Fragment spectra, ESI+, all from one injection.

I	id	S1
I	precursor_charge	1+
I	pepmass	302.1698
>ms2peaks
210.124 100 C10H16N3O2+ (C3H8O3 lost)
114.066 27 C4H8N3O+
302.171 27 C13H24N3O5+ (precursor)
97.065 21 C6H9O+
192.113 14 C10H14N3O+
164.118 12 C9H14N3+
211.127 12
100.076 4
89.023 4
70.066 4
149.012 3
115.075 3
69.070 3
89.060 2
$$$$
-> Tentative composition C13H24N3O5+. A better scan would help confirm this. Estimated probability 0.65. It comes off at 0.4 min.
Possible structures for C13H23N3O5 [M+H]+ (probability): Pro-Val-Ser, CC(C)C(NC(=O)C1CCCN1)C(=O)NC(CO)C(=O)O 31%; not listed 69%

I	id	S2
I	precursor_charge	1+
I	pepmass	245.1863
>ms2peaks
245.186 100 C12H25N2O3+ (precursor)
114.091 86 C6H12NO+
228.160 84 C12H22NO3+ (NH3 lost)
198.989 63
115.036 29
169.086 28
132.102 24 C6H14NO2+
61.040 19
151.075 13
96.081 12 C6H10N+
203.023 12
164.071 11
227.176 10 C12H23N2O2+ (H2O lost)
69.070 10 C5H9+
99.044 10 C5H7O2+
229.163 6
97.065 5 C6H9O+
221.034 5
151.040 5
182.081 4
177.050 4
123.080 4 C8H11O+
187.097 4
113.060 4 C6H9O2+
79.055 4 C6H7+
93.070 4 C7H9+
95.049 4 C6H7O+
135.080 4 C9H11O+
$$$$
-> Likely formula C12H24N2O3 ([M+H]+, ion C12H25N2O3+). Estimated probability 0.78. It comes off at 0.9 min.

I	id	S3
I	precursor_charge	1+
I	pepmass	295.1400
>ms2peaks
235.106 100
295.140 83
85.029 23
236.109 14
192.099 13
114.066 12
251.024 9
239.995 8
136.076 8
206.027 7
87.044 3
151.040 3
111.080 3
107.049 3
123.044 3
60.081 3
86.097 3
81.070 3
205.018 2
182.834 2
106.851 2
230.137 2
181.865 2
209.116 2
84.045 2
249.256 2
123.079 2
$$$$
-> Low-mass fragments fit 136.076 C8H10NO+, 85.029 C4H5O2+. It comes off at 1.3 min.

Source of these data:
Species: Homo sapiens
Instrument: Q Exactive
Study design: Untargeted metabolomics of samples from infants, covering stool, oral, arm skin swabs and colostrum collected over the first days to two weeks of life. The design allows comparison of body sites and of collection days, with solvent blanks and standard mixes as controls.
Material: feces
Extract: ethanol-water (9:1)
Time: day 2
Method: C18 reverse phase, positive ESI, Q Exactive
Keywords: SEED, untargeted metabolomics, fecal
Accession: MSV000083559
